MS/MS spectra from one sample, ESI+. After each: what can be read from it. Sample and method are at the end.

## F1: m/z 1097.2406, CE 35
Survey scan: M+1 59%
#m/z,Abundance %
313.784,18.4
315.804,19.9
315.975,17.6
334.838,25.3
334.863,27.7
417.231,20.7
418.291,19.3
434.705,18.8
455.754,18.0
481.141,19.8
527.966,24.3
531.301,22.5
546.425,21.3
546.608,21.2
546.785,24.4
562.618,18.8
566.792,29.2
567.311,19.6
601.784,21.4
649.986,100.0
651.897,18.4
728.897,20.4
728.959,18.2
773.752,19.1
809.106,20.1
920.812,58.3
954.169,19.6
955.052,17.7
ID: Tentative composition C50H49O28+. Another ion of the same compound would help confirm this. Much of the strong signal is not assigned to this ion. tR 51.5 min.

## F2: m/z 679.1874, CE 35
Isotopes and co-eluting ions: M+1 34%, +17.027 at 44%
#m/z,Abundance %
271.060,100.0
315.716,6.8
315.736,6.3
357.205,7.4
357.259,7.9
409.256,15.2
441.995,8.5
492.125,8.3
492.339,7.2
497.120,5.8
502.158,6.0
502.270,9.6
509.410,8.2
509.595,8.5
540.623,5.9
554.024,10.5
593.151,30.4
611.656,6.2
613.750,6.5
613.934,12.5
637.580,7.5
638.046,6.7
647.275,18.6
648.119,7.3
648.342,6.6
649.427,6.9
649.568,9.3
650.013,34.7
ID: Tentative composition C31H35O17+. Estimated probability 0.54. tR 51.6 min.
Annotated peaks: 271.060 C15H11O5+ | 357.205 C22H29O4+ | 593.151 C27H29O15+ (C4H6O2 lost)

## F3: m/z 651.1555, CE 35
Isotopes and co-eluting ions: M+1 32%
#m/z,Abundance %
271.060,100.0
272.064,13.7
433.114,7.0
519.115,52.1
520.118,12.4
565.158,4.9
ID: Likely formula C29H30O17 ([M+H]+, ion C29H31O17+). Estimated probability 0.83. tR 51.8 min.
Annotated peaks: 271.060 C15H11O5+ | 433.114 C21H21O10+ | 519.115 C24H23O13+ | 565.158 C26H29O14+ (C3H2O3 lost)

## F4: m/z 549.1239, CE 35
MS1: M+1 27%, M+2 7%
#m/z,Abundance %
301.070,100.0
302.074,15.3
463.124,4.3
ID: [M+H]+ of C25H24O14; a weak lead is Luteolin 4'-methyl ether 7-(6''-malonylglucoside), COc1ccc(-c2cc(=O)c3c(O)cc(OC4OC(COC(=O)CC(=O)O)C(O)C(O)C4O)cc3o2)cc1O or something close to it. Likely class: Flavonoids. Estimated probability 0.52. tR 52.0 min.
Annotated peaks: 301.070 C16H13O6+ | 463.124 C22H23O11+ (C3H2O3 lost)
Structure candidates, most likely first: Luteolin 4'-methyl ether 7-(6''-malonylglucoside), COc1ccc(-c2cc(=O)c3c(O)cc(OC4OC(COC(=O)CC(=O)O)C(O)C(O)C4O)cc3o2)cc1O as [M+H]+: 9% | Chrysoeriol 7-O-(6''-malonyl-glucoside), COc1cc(-c2cc(=O)c3c(O)cc(OC4OC(COC(=O)CC(=O)O)C(O)C(O)C4O)cc3o2)ccc1O as [M+H]+: 6% | Peonidin 3-(6''-malonyl-glucoside), COc1cc(-c2[o+]c3cc(O)cc(O)c3cc2OC2OC(COC(=O)CC(=O)O)C(O)C(O)C2O)ccc1O as [M]+: 5% | something else: 80%

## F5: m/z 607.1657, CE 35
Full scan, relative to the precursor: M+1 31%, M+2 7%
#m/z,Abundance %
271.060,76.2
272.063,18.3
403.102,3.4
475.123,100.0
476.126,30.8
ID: Likely formula C28H30O15 ([M+H]+, ion C28H31O15+). Estimated probability 0.86. tR 52.3 min.
Annotated peaks: 271.060 C15H11O5+ | 475.123 C23H23O11+

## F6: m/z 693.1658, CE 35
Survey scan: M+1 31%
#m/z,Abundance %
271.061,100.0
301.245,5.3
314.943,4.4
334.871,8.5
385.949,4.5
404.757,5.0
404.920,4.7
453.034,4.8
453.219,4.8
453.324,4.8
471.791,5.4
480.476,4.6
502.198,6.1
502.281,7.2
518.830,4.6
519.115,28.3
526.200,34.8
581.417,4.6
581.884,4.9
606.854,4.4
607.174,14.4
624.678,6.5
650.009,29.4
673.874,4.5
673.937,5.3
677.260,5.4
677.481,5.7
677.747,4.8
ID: Tentative composition C31H33O18+. Estimated probability 0.56. tR 52.4 min.
Annotated peaks: 271.061 C15H11O5+ | 519.115 C24H23O13+

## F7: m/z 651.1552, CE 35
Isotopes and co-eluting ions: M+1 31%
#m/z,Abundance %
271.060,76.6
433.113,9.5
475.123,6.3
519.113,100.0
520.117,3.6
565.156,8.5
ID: Likely formula C29H30O17 ([M+H]+, ion C29H31O17+). Estimated probability 0.74. tR 52.7 min.
Annotated peaks: 271.060 C15H11O5+ | 433.113 C21H21O10+ | 475.123 C23H23O11+ | 519.113 C24H23O13+ | 565.156 C26H29O14+ (C3H2O3 lost)

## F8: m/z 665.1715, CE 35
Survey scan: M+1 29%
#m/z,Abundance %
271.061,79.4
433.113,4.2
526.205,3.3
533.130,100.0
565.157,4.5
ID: Losses from the precursor: C5H8O4 to 533.130. Tentative formulas, best first: C28H34NaO17+, score 0.29. tR 52.8 min.

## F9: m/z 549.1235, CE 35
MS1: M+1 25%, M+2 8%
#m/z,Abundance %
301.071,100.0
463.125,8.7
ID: Tentative composition C25H25O14+. Estimated probability 0.89. tR 53.0 min.
Annotated peaks: 301.071 C16H13O6+ | 463.125 C22H23O11+ (C3H2O3 lost)
Structure candidates, most likely first: Chrysoeriol 7-O-(6''-malonyl-glucoside), COc1cc(-c2cc(=O)c3c(O)cc(OC4OC(COC(=O)CC(=O)O)C(O)C(O)C4O)cc3o2)ccc1O as [M+H]+: 9% | Peonidin 3-(6''-malonyl-glucoside), COc1cc(-c2[o+]c3cc(O)cc(O)c3cc2OC2OC(COC(=O)CC(=O)O)C(O)C(O)C2O)ccc1O as [M]+: 8% | COc1c(OC2OC(COC(=O)CC(=O)O)C(O)C(O)C2O)cc2oc(-c3ccc(O)cc3)cc(=O)c2c1O as [M+H]+: 8% | Luteolin 4'-methyl ether 7-(6''-malonylglucoside), COc1ccc(-c2cc(=O)c3c(O)cc(OC4OC(COC(=O)CC(=O)O)C(O)C(O)C4O)cc3o2)cc1O as [M+H]+: 5% | COc1c(OC2OC(COC(=O)CC(=O)O)C(O)C(O)C2O)cc2occ(-c3ccc(O)cc3)c(=O)c2c1O as [M+H]+: 5% | something else: 65%

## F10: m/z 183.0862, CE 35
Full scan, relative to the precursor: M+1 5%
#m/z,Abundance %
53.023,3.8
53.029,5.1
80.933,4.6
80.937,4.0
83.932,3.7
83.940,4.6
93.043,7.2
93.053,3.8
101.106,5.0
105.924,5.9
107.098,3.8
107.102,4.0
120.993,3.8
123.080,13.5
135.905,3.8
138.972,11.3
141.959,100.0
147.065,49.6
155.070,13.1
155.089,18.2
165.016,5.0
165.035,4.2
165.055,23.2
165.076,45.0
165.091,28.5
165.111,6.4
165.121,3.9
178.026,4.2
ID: The ion is C6H15O6+. Much of the strong signal is not assigned to this ion. tR 53.5 min.

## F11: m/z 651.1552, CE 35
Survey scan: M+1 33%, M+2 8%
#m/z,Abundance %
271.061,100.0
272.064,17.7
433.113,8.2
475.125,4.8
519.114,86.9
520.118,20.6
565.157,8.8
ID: Likely formula C29H30O17 ([M+H]+, ion C29H31O17+). Estimated probability 0.72. tR 53.5 min.
Annotated peaks: 271.061 C15H11O5+ | 433.113 C21H21O10+ | 475.125 C23H23O11+ | 519.114 C24H23O13+ | 565.157 C26H29O14+ (C3H2O3 lost)

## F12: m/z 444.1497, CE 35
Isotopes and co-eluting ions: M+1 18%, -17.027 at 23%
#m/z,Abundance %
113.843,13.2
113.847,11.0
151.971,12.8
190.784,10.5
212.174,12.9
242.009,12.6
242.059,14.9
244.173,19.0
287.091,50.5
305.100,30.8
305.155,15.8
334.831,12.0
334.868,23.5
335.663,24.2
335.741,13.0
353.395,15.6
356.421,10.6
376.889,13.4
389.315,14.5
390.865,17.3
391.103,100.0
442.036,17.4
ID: The ion is C19H26NO11+. This scan alone may not settle the call. Much of the strong signal is not assigned to this ion. tR 53.6 min.

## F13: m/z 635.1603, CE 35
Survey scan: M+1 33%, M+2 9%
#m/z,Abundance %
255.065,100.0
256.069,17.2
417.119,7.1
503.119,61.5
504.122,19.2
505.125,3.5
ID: Likely formula C29H30O16 ([M+H]+, ion C29H31O16+). Estimated probability 0.80. tR 53.8 min.
Annotated peaks: 255.065 C15H11O4+ | 417.119 C21H21O9+ | 503.119 C24H23O12+

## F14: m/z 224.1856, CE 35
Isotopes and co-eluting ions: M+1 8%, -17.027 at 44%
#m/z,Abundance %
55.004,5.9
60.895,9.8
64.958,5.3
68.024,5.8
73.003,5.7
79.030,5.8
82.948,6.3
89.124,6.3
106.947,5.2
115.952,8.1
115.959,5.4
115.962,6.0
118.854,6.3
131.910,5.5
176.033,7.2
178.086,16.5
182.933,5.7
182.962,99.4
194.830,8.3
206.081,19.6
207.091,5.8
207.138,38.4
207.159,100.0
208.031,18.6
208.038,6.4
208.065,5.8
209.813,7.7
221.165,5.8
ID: Tentative composition C10H26NO4+. Another ion of the same compound would help confirm this. Much of the strong signal is not assigned to this ion. tR 53.8 min.

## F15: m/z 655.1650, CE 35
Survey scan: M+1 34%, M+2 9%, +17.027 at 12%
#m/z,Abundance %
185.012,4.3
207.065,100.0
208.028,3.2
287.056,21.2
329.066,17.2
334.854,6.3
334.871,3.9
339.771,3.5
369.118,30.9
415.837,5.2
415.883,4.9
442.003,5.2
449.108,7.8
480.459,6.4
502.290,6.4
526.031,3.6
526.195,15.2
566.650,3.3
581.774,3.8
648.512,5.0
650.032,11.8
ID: Tentative composition C32H31O15+. Estimated probability 0.68. tR 54.4 min.
Annotated peaks: 207.065 C11H11O4+ | 287.056 C15H11O6+ | 329.066 C17H13O7+ | 369.118 C17H21O9+ | 449.108 C21H21O11+
Structure candidates for C32H30O15 [M+H]+, most likely first: COc1cc(C=CC(=O)Oc2cc3oc(-c4ccc(O)cc4)cc(=O)c3c(O)c2OC2OC(CO)C(O)C(O)C2O)cc(OC)c1O: 8% | COc1cc(C=CC(=O)OC2C(CO)OC(Oc3cc4c(O)cc(=O)cc-4oc3-c3ccc(O)c(O)c3)C(O)C2O)cc(OC)c1O: 4% | something else: 88%

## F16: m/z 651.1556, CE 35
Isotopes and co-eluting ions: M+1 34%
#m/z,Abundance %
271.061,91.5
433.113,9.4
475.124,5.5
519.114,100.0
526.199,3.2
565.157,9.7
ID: Likely formula C29H30O17 ([M+H]+, ion C29H31O17+). Estimated probability 0.74. tR 54.6 min.
Annotated peaks: 271.061 C15H11O5+ | 433.113 C21H21O10+ | 475.124 C23H23O11+ | 519.114 C24H23O13+ | 565.157 C26H29O14+ (C3H2O3 lost)

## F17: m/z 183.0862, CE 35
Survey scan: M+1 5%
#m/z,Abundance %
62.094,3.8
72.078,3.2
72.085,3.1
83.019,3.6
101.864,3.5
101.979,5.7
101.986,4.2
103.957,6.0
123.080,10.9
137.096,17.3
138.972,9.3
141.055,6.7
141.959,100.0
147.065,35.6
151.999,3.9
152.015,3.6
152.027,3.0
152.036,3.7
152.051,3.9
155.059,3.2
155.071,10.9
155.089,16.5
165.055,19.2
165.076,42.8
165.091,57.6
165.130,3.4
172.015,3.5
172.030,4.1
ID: The ion is C6H15O6+. Much of the strong signal is not assigned to this ion. tR 54.7 min.

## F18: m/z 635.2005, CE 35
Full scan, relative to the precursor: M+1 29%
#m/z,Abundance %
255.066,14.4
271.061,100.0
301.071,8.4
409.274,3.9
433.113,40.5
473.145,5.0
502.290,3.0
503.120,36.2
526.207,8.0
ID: Tentative formulas, best first: C34H32N2NaO9+, score 0.16. tR 54.7 min.

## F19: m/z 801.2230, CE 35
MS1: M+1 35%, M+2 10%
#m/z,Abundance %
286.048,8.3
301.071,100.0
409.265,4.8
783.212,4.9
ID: Tentative composition C38H41O19+. Estimated probability 0.57. tR 54.8 min.
Annotated peaks: 301.071 C16H13O6+ | 783.212 C38H39O18+ (H2O lost)

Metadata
Listed for the study as a whole: Petroselinum crispum, blank sample
Acquired on: LTQ-FT (Thermo Fisher Scientific)
This injection: treatment: greenhouse grown; tissue: shoot; cultivar: Paramount; organism: Petroselinum crispum
Study: LC-MS analysis of parsley
